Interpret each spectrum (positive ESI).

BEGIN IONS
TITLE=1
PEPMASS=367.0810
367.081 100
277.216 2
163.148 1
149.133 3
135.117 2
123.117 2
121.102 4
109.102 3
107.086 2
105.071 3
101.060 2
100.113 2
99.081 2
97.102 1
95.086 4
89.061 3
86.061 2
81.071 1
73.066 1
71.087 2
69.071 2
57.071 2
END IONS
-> Best ion formula, uncertain: C20H15O7+. A better scan would help confirm this. RT 938 s.

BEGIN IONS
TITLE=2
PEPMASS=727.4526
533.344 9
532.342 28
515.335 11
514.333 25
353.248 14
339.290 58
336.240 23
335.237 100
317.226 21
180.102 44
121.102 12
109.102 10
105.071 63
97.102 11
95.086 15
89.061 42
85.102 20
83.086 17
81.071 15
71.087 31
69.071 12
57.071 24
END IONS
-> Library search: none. Formula: undetermined. Small ions: 121.102 C9H13+, 109.102 C8H13+, 105.071 C8H9+, 97.102 C7H13+, 95.086 C7H11+, 89.061 C4H9O2+, 85.102 C6H13+, 83.086 C6H11+, 81.071 C6H9+, 71.087 C5H11+, 69.071 C5H9+, 57.071 C4H9+. Often a marker: 89.061 (polyethylene glycol unit); isomers are possible. RT 939 s.

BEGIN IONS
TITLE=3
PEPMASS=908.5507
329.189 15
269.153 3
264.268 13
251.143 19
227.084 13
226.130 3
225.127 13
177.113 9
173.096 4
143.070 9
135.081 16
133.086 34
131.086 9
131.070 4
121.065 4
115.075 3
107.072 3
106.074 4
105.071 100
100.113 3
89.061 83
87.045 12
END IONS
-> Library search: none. Formula: undetermined. Small ions: 131.086 C10H11+, 105.071 C8H9+, 89.061 C4H9O2+, 87.045 C4H7O2+. Often a marker: 89.061 (polyethylene glycol unit); isomers are possible. RT 939 s.

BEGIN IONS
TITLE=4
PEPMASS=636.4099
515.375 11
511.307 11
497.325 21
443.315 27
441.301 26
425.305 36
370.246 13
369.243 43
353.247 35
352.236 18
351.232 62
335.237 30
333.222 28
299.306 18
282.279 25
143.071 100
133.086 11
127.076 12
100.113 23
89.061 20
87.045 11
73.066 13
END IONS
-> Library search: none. Formula: undetermined. Small ions: 100.113 C6H14N+, 89.061 C4H9O2+, 87.045 C4H7O2+, 73.066 C4H9O+. Often a marker: 89.061 (polyethylene glycol unit); isomers are possible. RT 939 s.

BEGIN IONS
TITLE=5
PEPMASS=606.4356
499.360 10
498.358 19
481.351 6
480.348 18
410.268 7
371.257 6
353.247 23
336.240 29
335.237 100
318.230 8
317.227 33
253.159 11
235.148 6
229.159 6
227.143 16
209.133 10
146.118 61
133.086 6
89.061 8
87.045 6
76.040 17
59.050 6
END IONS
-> Ion C35H60NO7+, likely [M+H]+ of C35H59NO7; structure open. Likely class: Steroids and steroid derivatives. RT 940 s.
Peak formulas, by exact mass: 59.050 C3H7O+ | 76.040 C2H6NO2+ | 87.045 C4H7O2+ | 146.118 C7H16NO2+ | 209.133 C16H17+ | 227.143 C16H19O+ | 229.159 C16H21O+ | 235.148 C18H19+ | 253.159 C18H21O+ | 317.227 C24H29+ | 371.257 C24H35O3+ | 480.348 C28H48O6+• | 498.358 C28H50O7+•

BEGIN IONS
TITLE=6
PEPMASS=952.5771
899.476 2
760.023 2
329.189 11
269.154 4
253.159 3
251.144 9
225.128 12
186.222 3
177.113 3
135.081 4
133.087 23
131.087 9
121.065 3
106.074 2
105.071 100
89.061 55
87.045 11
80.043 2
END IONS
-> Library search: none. Formula: undetermined. Small ions: 131.087 C10H11+, 105.071 C8H9+, 89.061 C4H9O2+, 87.045 C4H7O2+. Often a marker: 89.061 (polyethylene glycol unit); isomers are possible. RT 940 s.

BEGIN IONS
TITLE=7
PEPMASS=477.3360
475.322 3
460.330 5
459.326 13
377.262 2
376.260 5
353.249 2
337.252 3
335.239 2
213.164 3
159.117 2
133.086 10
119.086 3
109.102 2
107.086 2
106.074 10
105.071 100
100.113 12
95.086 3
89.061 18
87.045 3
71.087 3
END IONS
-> Ion C32H45O3+, likely [M+H-2H2O]+ of C32H48O5; structure open. RT 941 s.
Possible structures for C32H48O5 [M+H-2H2O]+ (probability): Cc1ccc(COC(=O)CCC(C)C2CCC3C4C(O)CC5CC(O)CCC5(C)C4CC(O)C23C)cc1 15% | CC(CCC(=O)OCCc1ccccc1)C1CCC2C3C(O)CC4CC(O)CCC4(C)C3CC(O)C12C (in silico) 7% | other 78%
Peak formulas, by exact mass: 105.071 C8H9+ | 459.326 C32H43O2+ (H2O lost)

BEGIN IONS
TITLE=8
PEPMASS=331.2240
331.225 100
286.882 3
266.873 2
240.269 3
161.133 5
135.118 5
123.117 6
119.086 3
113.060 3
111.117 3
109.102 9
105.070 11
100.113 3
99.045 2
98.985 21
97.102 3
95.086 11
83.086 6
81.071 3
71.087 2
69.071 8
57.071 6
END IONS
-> Best ion formula, uncertain: C19H32NaO3+. This ion alone may not settle the call. RT 942 s.
Peak formulas, by exact mass: 57.071 C4H9+ | 69.071 C5H9+ | 71.087 C5H11+ | 81.071 C6H9+ | 83.086 C6H11+ | 95.086 C7H11+ | 97.102 C7H13+ | 99.045 C5H7O2+ | 105.070 C8H9+ | 109.102 C8H13+ | 111.117 C8H15+ | 113.060 C6H9O2+ | 119.086 C9H11+ | 123.117 C9H15+ | 135.118 C10H15+ | 161.133 C12H17+ | 331.225 C19H32NaO3+ precursor

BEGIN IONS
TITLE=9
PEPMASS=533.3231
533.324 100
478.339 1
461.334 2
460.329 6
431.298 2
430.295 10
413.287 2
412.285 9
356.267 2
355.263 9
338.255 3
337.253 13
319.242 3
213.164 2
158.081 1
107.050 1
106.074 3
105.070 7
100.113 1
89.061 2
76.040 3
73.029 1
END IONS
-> Composition C32H46NaO5+; not identified further. This ion alone may not settle the call. RT 942 s.

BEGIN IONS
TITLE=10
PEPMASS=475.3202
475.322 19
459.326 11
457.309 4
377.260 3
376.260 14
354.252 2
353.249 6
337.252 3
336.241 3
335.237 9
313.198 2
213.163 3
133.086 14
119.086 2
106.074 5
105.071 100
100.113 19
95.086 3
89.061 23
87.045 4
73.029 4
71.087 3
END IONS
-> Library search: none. Formula: undetermined. Small ions: 105.071 C8H9+, 100.113 C6H14N+, 89.061 C4H9O2+. Often a marker: 89.061 (polyethylene glycol unit); isomers are possible. RT 942 s.

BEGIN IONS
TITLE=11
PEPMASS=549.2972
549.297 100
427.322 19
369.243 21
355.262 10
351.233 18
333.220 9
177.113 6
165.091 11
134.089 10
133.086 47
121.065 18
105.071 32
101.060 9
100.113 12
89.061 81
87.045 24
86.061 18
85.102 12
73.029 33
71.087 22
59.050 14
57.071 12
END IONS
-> Ion C32H46KO5+, likely [M+K]+ of C32H46O5; structure open. This ion alone may not settle the call. RT 942 s.
Peak formulas, by exact mass: 57.071 C4H9+ | 59.050 C3H7O+ | 71.087 C5H11+ | 73.029 C3H5O2+ | 85.102 C6H13+ | 87.045 C4H7O2+ | 101.060 C5H9O2+ | 105.071 C8H9+ | 121.065 C8H9O+ | 165.091 C10H13O2+ | 333.220 C19H34KO2+ | 427.322 C28H43O3+ | 549.297 C32H46KO5+ precursor

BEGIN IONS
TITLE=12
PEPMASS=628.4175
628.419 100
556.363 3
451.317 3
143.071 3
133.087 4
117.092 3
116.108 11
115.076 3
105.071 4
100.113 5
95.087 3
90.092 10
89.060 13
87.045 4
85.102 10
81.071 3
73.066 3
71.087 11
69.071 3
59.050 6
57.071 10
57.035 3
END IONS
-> Best ion formula, uncertain: C35H59NNaO7+. This ion alone may not settle the call. RT 942 s.
Peak formulas, by exact mass: 57.035 C3H5O+ | 57.071 C4H9+ | 59.050 C3H7O+ | 69.071 C5H9+ | 71.087 C5H11+ | 73.066 C4H9O+ | 81.071 C6H9+ | 85.102 C6H13+ | 87.045 C4H7O2+ | 90.092 C4H12NO+ | 95.087 C7H11+ | 100.113 C6H14N+ | 105.071 C8H9+ | 115.076 C6H11O2+ | 116.108 C6H14NO+ | 117.092 C6H13O2+ | 628.419 C35H59NNaO7+ precursor

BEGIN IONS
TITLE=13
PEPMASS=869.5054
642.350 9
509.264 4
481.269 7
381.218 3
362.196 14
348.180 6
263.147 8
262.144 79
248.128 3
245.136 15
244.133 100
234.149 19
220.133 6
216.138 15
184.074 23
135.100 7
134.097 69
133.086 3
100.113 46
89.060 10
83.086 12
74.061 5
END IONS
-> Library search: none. Formula: undetermined. Small ions: 134.097 C9H12N+, 100.113 C6H14N+, 89.060 C4H9O2+, 83.086 C6H11+, 74.061 C3H8NO+. RT 943 s.

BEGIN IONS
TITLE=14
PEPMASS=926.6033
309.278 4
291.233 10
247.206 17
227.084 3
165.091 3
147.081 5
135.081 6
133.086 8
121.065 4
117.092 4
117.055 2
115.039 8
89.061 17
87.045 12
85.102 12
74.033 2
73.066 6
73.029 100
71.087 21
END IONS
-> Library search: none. Formula: undetermined. Small ions: 115.039 C5H7O3+, 89.061 C4H9O2+, 87.045 C4H7O2+, 85.102 C6H13+, 73.066 C4H9O+, 73.029 C3H5O2+, 71.087 C5H11+. Often a marker: 89.061 (polyethylene glycol unit); isomers are possible. RT 943 s.

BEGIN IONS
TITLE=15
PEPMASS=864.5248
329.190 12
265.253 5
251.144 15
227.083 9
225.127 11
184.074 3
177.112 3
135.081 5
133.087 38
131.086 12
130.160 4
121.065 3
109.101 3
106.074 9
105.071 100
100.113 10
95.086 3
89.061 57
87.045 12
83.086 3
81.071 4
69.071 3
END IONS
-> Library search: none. Formula: undetermined. Small ions: 131.086 C10H11+, 105.071 C8H9+, 100.113 C6H14N+, 89.061 C4H9O2+, 87.045 C4H7O2+. Often a marker: 89.061 (polyethylene glycol unit); isomers are possible. RT 944 s.

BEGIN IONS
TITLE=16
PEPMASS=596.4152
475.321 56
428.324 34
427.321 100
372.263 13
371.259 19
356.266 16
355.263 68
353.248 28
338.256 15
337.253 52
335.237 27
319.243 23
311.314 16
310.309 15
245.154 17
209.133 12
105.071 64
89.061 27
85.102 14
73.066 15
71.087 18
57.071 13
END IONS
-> Ion C33H58NO8+, likely [M+NH4]+ of C33H54O8; structure open. Much of the strong signal is not assigned to this ion. RT 944 s.

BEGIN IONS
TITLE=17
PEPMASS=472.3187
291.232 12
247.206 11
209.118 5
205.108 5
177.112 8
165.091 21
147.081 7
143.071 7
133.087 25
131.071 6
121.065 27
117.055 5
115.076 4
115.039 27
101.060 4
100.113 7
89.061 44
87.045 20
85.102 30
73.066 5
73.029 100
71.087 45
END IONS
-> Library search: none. Tentative formulas, best first: C25H47NO5P+ (100% of fragment height). Small ions: 115.039 C5H7O3+, 100.113 C6H14N+, 89.061 C4H9O2+, 87.045 C4H7O2+, 85.102 C6H13+, 73.066 C4H9O+, 73.029 C3H5O2+, 71.087 C5H11+. Often a marker: 89.061 (polyethylene glycol unit); isomers are possible. RT 945 s.

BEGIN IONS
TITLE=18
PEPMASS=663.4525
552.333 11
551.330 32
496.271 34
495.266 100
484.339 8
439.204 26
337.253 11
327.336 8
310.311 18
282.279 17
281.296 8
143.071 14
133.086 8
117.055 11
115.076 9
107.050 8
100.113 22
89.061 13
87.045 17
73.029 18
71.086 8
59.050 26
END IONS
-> [M+H]+ of C42H63O4P; probably Tris(2,4-di-tert-butylphenyl)phosphate, CC(C)(C)c1ccc(OP(=O)(Oc2ccc(C(C)(C)C)cc2C(C)(C)C)Oc2ccc(C(C)(C)C)cc2C(C)(C)C)c(C(C)(C)C)c1 or a near isomer. RT 945 s.
Possible structures for C42H63O4P [M+H]+ (probability): Tris(2,4-di-tert-butylphenyl)phosphate, CC(C)(C)c1ccc(OP(=O)(Oc2ccc(C(C)(C)C)cc2C(C)(C)C)Oc2ccc(C(C)(C)C)cc2C(C)(C)C)c(C(C)(C)C)c1 50% | tris(2,3-ditert-butylphenyl) phosphate, CC(C)(C)c1cccc(OP(=O)(Oc2cccc(C(C)(C)C)c2C(C)(C)C)Oc2cccc(C(C)(C)C)c2C(C)(C)C)c1C(C)(C)C 5% | other 45%
Peak formulas, by exact mass: 59.050 C3H7O+ | 71.086 C5H11+ | 107.050 C7H7O+ | 439.204 C26H32O4P+ | 495.266 C30H40O4P+ | 551.330 C34H48O4P+

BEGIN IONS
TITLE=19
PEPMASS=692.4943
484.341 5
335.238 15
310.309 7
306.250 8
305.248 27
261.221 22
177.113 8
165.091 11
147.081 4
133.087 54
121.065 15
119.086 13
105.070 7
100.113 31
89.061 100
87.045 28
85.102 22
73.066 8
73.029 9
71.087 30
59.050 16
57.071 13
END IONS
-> Best ion formula, uncertain: C36H70NO11+. RT 947 s.
Peak formulas, by exact mass: 59.050 C3H7O+ | 71.087 C5H11+ | 73.029 C3H5O2+ | 73.066 C4H9O+ | 85.102 C6H13+ | 87.045 C4H7O2+ | 89.061 C4H9O2+ | 105.070 C8H9+ | 119.086 C9H11+ | 121.065 C8H9O+ | 133.087 C6H13O3+ | 147.081 C10H11O+ | 165.091 C10H13O2+ | 177.113 C8H17O4+ | 261.221 C18H29O+ | 305.248 C20H33O2+ | 335.238 C24H31O+

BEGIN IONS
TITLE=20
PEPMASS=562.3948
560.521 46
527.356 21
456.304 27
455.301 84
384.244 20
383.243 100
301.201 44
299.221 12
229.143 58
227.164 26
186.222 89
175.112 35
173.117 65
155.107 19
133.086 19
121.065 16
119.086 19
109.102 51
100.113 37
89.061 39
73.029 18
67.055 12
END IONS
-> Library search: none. Formula: undetermined. Small ions: 119.086 C9H11+, 109.102 C8H13+, 100.113 C6H14N+, 89.061 C4H9O2+, 73.029 C3H5O2+, 67.055 C5H7+. Often a marker: 89.061 (polyethylene glycol unit); isomers are possible. RT 948 s.

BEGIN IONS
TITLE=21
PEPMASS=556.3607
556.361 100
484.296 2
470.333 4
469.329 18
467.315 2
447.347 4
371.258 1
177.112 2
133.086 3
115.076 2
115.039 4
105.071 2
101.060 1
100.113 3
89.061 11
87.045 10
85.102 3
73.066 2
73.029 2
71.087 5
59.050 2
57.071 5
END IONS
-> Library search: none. Tentative formulas, best first: C26H55NO9P+ (100% of fragment height). Small ions: 115.039 C5H7O3+, 105.071 C8H9+, 101.060 C5H9O2+, 100.113 C6H14N+, 89.061 C4H9O2+, 87.045 C4H7O2+, 85.102 C6H13+, 73.066 C4H9O+, 73.029 C3H5O2+, 71.087 C5H11+, 59.050 C3H7O+, 57.071 C4H9+. Often a marker: 89.061 (polyethylene glycol unit); isomers are possible. RT 948 s.

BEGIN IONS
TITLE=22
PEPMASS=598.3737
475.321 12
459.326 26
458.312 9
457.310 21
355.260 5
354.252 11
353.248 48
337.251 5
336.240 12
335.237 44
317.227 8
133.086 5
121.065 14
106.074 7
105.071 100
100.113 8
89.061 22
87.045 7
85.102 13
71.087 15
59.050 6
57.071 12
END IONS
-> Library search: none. Tentative formulas, best first: C35H52NO7+ (97% of fragment height). Small ions: 105.071 C8H9+, 100.113 C6H14N+, 89.061 C4H9O2+, 87.045 C4H7O2+, 85.102 C6H13+, 71.087 C5H11+, 59.050 C3H7O+, 57.071 C4H9+. Often a marker: 89.061 (polyethylene glycol unit); isomers are possible. RT 949 s.

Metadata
Sample origin: Fusarium fujikuroi
Mass spectrometer: Q Exactive
This injection: treatment: conditioned medium of R. solanacearum ΔrmyA mutant (no ralsolamycin); material: culture extract; medium: high-nitrogen ICI medium (60 mM NH4NO3)
Title: Fusarium
Keywords: Co-Culture 10% ICI 100% ICI
MassIVE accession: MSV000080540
